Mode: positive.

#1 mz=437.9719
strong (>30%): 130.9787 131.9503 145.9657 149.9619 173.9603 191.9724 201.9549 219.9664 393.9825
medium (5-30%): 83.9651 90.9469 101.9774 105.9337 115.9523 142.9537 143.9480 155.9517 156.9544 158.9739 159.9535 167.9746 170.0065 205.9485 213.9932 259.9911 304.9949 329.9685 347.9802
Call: Reads as inorganic or metal-containing ion. Retention 129 s.

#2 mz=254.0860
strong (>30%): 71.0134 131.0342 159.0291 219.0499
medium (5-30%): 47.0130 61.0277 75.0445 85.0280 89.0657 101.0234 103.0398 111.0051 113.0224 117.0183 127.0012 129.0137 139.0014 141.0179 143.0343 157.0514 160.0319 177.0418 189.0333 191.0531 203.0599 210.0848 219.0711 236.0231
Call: Best ion formula, uncertain: C8H16NO8+. This scan alone may not settle the call. Retention 127 s.
Annotated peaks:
219.0499 C8H11O7+ loss of H2O + NH3
159.0291 C6H7O5+ loss of C2H9NO3
143.0343 C6H7O4+ loss of C2H9NO4
141.0179 C6H5O4+ loss of C2H11NO4
131.0342 C5H7O4+ loss of C3H9NO4
127.0012 C5H3O4+ loss of C3H13NO4
117.0183 C4H5O4+ loss of C4H11NO4
113.0224 C5H5O3+ loss of C3H11NO5
101.0234 C4H5O3+ loss of C4H11NO5
85.0280 C4H5O2+ loss of C4H11NO6
75.0445 C3H7O2+ loss of C5H9NO6
71.0134 C3H3O2+ loss of C5H13NO6
61.0277 C2H5O2+ loss of C6H11NO6
47.0130 CH3O2+

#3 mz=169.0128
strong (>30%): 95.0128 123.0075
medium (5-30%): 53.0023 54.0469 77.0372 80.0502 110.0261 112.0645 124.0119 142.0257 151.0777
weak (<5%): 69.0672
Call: C7H5O5+; most likely C7H4O5 as [M+H]+. No structure assigned. Retention 130 s.
Possible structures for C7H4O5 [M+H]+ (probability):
3-(2,5-dioxofuran-3-yl)prop-2-enoic acid, O=C(O)C=CC1=CC(=O)OC1=O 0.06
2-oxo-3-(5-oxofuran-2-ylidene)propanoic acid, O=C1C=CC(=CC(=O)C(=O)O)O1 0.04
O=C(O)C1=CC(=O)C(O)=CC1=O (in silico) 0.03
other 0.87
Annotated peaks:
95.0128 C5H3O2+ loss of C2H2O3
53.0023 C3HO+ loss of C4H4O4

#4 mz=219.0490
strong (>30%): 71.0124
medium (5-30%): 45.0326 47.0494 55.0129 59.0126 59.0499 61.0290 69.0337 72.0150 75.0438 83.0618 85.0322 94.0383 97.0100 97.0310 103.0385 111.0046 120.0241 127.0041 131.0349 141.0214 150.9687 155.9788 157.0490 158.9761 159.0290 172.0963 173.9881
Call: Best ion formula, uncertain: C8H11O7+. This scan alone may not settle the call. Retention 128 s.
Possible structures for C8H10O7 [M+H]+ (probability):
3-oxobutanoyloxy 3-oxobutaneperoxoate, CC(=O)CC(=O)OOOC(=O)CC(C)=O 0.08
CC(=O)OC(C=O)C1OC(=O)C(O)C1O (in silico) 0.04
other 0.88
Annotated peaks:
159.0290 C6H7O5+ loss of C2H4O2
157.0490 C7H9O4+ loss of CH2O3
103.0385 C4H7O3+ loss of C4H4O4
75.0438 C3H7O2+ loss of C5H4O5
71.0124 C3H3O2+ loss of C5H8O5
69.0337 C4H5O+ loss of C4H6O6
61.0290 C2H5O2+ loss of C6H6O5
59.0126 C2H3O2+ loss of C6H8O5
47.0494 C2H7O+ loss of C6H4O6
45.0326 C2H5O+ loss of C6H6O6

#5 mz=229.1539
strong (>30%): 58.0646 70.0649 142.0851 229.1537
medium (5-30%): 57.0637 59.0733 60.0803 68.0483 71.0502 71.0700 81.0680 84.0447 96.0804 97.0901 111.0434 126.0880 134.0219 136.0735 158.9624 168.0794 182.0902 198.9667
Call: Best ion formula, uncertain: C11H21N2O3+. Retention 128 s.
Annotated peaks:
229.1537 C11H21N2O3+ precursor
142.0851 C7H12NO2+ loss of C4H9NO
111.0434 C6H7O2+ loss of C5H14N2O
96.0804 C6H10N+ loss of C5H11NO3
84.0447 C4H6NO+ loss of C7H15NO2
70.0649 C4H8N+ loss of C7H13NO3
68.0483 C4H6N+ loss of C7H15NO3
60.0803 C3H10N+ loss of C8H11NO3
58.0646 C3H8N+ loss of C8H13NO3

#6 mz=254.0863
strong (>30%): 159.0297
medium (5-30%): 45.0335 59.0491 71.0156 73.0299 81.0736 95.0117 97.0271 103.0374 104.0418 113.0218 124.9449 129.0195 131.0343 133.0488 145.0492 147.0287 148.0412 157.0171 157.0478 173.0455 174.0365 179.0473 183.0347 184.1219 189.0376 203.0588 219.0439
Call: Best ion formula, uncertain: C8H16NO8+. This scan alone may not settle the call. Retention 122 s.

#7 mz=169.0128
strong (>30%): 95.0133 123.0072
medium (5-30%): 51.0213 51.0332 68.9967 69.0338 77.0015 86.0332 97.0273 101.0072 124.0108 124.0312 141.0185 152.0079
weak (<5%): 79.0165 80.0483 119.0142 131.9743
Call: C7H5O5+; most likely C7H4O5 as [M+H]+. No structure assigned. This scan alone may not settle the call. Retention 131 s.
Possible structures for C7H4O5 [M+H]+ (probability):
3-(2,5-dioxofuran-3-yl)prop-2-enoic acid, O=C(O)C=CC1=CC(=O)OC1=O 0.17
6-formyl-4-oxopyran-2-carboxylic acid, O=Cc1cc(=O)cc(C(=O)O)o1 0.06
O=Cc1cc(C(=O)O)oc(=O)c1 (in silico) 0.04
O=Cc1ccc(C(=O)O)oc1=O (in silico) 0.03
other 0.70
Annotated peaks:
141.0185 C6H5O4+ loss of CO
97.0273 C5H5O2+ loss of C2O3
95.0133 C5H3O2+ loss of C2H2O3
69.0338 C4H5O+ loss of C3O4
68.9967 C3HO2+ loss of C4H4O3

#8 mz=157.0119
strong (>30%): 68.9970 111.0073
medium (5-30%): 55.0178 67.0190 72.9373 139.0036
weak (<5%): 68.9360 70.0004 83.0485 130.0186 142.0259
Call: C6H5O5+; most likely C6H4O5 as [M+H]+. No structure assigned. This scan alone may not settle the call. Retention 126 s.
Possible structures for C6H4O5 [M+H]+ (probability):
4-hydroxy-6-oxopyran-2-carboxylic acid, O=C(O)c1cc(O)cc(=O)o1 0.19
2-hydroxy-6-oxopyran-4-carboxylic acid, O=C(O)c1cc(O)oc(=O)c1 0.08
other 0.73
Annotated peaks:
111.0073 C5H3O3+ loss of CH2O2
68.9970 C3HO2+ loss of C3H4O3
55.0178 C3H3O+ loss of C3H2O4

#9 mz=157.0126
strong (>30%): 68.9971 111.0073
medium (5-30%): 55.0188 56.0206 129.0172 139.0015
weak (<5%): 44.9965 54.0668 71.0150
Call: C6H5O5+; most likely C6H4O5 as [M+H]+. No structure assigned. This scan alone may not settle the call. Retention 128 s.
Possible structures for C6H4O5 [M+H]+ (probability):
4-hydroxy-6-oxopyran-2-carboxylic acid, O=C(O)c1cc(O)cc(=O)o1 0.19
2-hydroxy-6-oxopyran-4-carboxylic acid, O=C(O)c1cc(O)oc(=O)c1 0.08
other 0.73
Annotated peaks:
129.0172 C5H5O4+ loss of CO
111.0073 C5H3O3+ loss of CH2O2
68.9971 C3HO2+ loss of C3H4O3
44.9965 CHO2+ loss of C5H4O3

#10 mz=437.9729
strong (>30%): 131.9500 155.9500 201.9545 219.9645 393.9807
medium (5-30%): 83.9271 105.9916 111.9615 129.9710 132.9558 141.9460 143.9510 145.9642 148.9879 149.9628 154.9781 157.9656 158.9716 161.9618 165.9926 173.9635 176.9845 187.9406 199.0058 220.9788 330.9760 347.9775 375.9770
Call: Reads as inorganic or metal-containing ion. Retention 127 s.

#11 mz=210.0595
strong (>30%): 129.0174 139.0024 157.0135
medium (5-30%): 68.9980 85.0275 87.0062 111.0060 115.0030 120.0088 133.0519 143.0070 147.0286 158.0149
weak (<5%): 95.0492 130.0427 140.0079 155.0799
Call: [M+NH4]+ of C6H8O7, probably Citric acid, O=C(O)CC(O)(CC(=O)O)C(=O)O. Likely class: Carboxylic acids and derivatives. This scan alone may not settle the call. Retention 127 s.
Possible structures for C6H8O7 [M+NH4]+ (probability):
Citric acid, O=C(O)CC(O)(CC(=O)O)C(=O)O 0.86
other 0.14
Annotated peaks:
157.0135 C6H5O5+ loss of 2 H2O + NH3
147.0286 C5H7O5+ loss of CH5NO2
129.0174 C5H5O4+ loss of CH7NO3
115.0030 C4H3O4+ loss of C2H9NO3
85.0275 C4H5O2+ loss of C2H7NO5

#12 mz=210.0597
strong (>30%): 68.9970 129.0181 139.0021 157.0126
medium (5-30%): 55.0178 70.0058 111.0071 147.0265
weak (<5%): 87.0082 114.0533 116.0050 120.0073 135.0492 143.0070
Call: [M+NH4]+ of C6H8O7, probably Citric acid, O=C(O)CC(O)(CC(=O)O)C(=O)O. Likely class: Carboxylic acids and derivatives. Retention 124 s.
Possible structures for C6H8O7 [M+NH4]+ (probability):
Citric acid, O=C(O)CC(O)(CC(=O)O)C(=O)O 0.80
other 0.20
Annotated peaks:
157.0126 C6H5O5+ loss of 2 H2O + NH3
129.0181 C5H5O4+ loss of CH7NO3
111.0071 C5H3O3+ loss of CH9NO4
87.0082 C3H3O3+ loss of C3H9NO4
68.9970 C3HO2+ loss of C3H11NO5
55.0178 C3H3O+ loss of C3H9NO6

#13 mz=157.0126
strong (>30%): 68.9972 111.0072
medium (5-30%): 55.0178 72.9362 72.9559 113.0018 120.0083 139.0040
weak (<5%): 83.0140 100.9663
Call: C6H5O5+; most likely C6H4O5 as [M+H]+. No structure assigned. This scan alone may not settle the call. Retention 125 s.
Possible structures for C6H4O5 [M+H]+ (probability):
4-hydroxy-6-oxopyran-2-carboxylic acid, O=C(O)c1cc(O)cc(=O)o1 0.19
2-hydroxy-6-oxopyran-4-carboxylic acid, O=C(O)c1cc(O)oc(=O)c1 0.08
other 0.73
Annotated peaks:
111.0072 C5H3O3+ loss of CH2O2
68.9972 C3HO2+ loss of C3H4O3
55.0178 C3H3O+ loss of C3H2O4

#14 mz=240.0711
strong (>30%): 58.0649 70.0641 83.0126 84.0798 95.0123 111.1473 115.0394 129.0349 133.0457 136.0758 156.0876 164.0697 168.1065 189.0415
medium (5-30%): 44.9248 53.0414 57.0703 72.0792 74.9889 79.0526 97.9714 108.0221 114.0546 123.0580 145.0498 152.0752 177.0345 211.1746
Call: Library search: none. Formula: undetermined. Fragments with one fitting formula: 57.0703 C4H9+. Retention 129 s.

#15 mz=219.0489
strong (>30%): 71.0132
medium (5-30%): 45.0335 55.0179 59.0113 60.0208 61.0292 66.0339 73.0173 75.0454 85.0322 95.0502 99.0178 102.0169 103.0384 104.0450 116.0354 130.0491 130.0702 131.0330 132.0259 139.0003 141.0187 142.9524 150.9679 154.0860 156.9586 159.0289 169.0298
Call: Best ion formula, uncertain: C8H11O7+. Retention 128 s.
Possible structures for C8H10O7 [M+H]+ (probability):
3-oxobutanoyloxy 3-oxobutaneperoxoate, CC(=O)CC(=O)OOOC(=O)CC(C)=O 0.10
CC(=O)OC(C=O)C1OC(=O)C(O)C1O (in silico) 0.05
other 0.85
Annotated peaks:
159.0289 C6H7O5+ loss of C2H4O2
131.0330 C5H7O4+ loss of C3H4O3
103.0384 C4H7O3+ loss of C4H4O4
71.0132 C3H3O2+ loss of C5H8O5
55.0179 C3H3O+ loss of C5H8O6
45.0335 C2H5O+ loss of C6H6O6

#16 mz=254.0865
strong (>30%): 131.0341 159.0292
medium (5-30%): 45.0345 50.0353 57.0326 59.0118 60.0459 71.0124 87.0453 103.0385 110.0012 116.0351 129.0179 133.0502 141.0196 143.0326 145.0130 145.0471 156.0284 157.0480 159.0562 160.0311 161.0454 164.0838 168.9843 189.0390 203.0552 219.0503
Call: Best ion formula, uncertain: C8H16NO8+. This scan alone may not settle the call. Retention 128 s.

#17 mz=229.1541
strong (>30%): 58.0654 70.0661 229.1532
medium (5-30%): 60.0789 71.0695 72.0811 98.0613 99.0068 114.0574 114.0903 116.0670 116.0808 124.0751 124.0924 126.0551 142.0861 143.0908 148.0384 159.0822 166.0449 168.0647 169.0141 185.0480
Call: Best ion formula, uncertain: C11H21N2O3+. Retention 130 s.

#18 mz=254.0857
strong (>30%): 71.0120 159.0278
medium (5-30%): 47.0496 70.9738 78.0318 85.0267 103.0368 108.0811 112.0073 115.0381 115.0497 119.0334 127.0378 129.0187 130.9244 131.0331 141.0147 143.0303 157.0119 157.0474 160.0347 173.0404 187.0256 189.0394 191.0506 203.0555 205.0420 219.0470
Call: Best ion formula, uncertain: C8H16NO8+. This scan alone may not settle the call. Retention 123 s.
Annotated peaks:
189.0394 C7H9O6+ loss of CH7NO2
159.0278 C6H7O5+ loss of C2H9NO3
157.0119 C6H5O5+ loss of C2H11NO3
131.0331 C5H7O4+ loss of C3H9NO4
129.0187 C5H5O4+ loss of C3H11NO4
127.0378 C6H7O3+ loss of C2H9NO5
119.0334 C4H7O4+ loss of C4H9NO4
115.0381 C5H7O3+ loss of C3H9NO5
108.0811 C7H10N+ loss of CH6O8
71.0120 C3H3O2+ loss of C5H13NO6
47.0496 C2H7O+

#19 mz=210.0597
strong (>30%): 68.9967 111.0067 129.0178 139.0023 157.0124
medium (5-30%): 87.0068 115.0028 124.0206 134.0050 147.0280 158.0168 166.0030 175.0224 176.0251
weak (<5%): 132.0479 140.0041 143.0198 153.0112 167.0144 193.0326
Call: [M+NH4]+ of C6H8O7, probably Citric acid, O=C(O)CC(O)(CC(=O)O)C(=O)O. Retention 127 s.
Possible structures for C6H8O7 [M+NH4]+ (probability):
Citric acid, O=C(O)CC(O)(CC(=O)O)C(=O)O 0.81
other 0.19
Annotated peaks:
193.0326 C6H9O7+ loss of NH3
175.0224 C6H7O6+ loss of H2O + NH3
157.0124 C6H5O5+ loss of 2 H2O + NH3
147.0280 C5H7O5+ loss of CH5NO2
129.0178 C5H5O4+ loss of CH7NO3
115.0028 C4H3O4+ loss of C2H9NO3
111.0067 C5H3O3+ loss of CH9NO4
87.0068 C3H3O3+ loss of C3H9NO4
68.9967 C3HO2+ loss of C3H11NO5

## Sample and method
Source: Nepenthes x ventrata
Mass spectrometer: Bruker Daltonics maXis series
Preparation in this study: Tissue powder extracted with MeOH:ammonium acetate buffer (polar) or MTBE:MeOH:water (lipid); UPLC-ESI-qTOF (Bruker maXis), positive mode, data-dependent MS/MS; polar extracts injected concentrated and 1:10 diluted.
Treatment: untreated (no prey)
Extract: polar (methanol buffer)
Material: leaf blade
Method: concentrated injection, positive mode
Time: 72 h
Study: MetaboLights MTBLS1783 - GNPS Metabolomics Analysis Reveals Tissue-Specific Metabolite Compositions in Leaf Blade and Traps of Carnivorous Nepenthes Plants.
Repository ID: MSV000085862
